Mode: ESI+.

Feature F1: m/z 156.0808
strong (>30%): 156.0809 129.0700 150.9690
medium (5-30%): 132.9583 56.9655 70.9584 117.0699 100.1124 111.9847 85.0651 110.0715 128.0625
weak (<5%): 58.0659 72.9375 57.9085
Ion formula probably C11H10N+. Elutes at 431 s.

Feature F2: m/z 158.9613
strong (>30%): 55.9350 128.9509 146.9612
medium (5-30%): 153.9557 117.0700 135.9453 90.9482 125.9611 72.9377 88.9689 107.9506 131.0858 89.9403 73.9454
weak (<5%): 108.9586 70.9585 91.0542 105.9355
Reads as inorganic or metal-containing ion. (p = 0.80). Elutes at 436 s.

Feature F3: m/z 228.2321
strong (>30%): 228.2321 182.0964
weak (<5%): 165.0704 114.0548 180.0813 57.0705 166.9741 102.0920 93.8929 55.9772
Ion formula probably C14H30NO+. Elutes at 442 s.

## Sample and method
Organism or sample type: Bacillus subtilis
Mass spectrometer: Q Exactive HF
Method: native metabolomics, Q Exactive HF
Treatment: monoculture
Study: 20220712- Native metabolomics
